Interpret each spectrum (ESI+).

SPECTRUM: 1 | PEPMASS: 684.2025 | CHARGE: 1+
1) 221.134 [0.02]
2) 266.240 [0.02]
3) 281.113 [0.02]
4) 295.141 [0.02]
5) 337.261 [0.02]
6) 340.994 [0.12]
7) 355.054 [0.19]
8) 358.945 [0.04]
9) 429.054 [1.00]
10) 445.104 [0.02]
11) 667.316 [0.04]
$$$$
Likely siloxane background ion. A better scan would help confirm this. It comes off at 1306 s.

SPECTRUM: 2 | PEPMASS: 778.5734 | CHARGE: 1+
1) 294.257 [0.02]
2) 361.216 [0.07] [C25H29O2+]
3) 387.248 [0.41]
4) 390.370 [0.02]
5) 392.249 [1.00]
6) 418.280 [0.36]
7) 510.215 [0.02]
8) 637.549 [0.08]
9) 734.469 [0.02]
10) 760.517 [0.17]
$$$$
A weak lead: PE O-40:6, C45H80NO7P, [M+H]+. A better scan would help confirm this. It comes off at 1318 s.

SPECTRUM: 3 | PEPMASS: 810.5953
1) 184.011 [0.03]
2) 605.542 [0.01]
3) 627.525 [0.19]
4) 749.650 [0.01]
5) 750.914 [0.17]
6) 751.566 [1.00] [C44H80O7P+ (loss of H6NNaO)]
7) 752.485 [0.03]
$$$$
Tentative composition C44H86NNaO8P+. A better scan would help confirm this. It comes off at 1324 s.

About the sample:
Acquired on: LTQ Velos ETD
Run type: pooled QC
Method: LC-MS/MS lipidomics positive mode
Dataset: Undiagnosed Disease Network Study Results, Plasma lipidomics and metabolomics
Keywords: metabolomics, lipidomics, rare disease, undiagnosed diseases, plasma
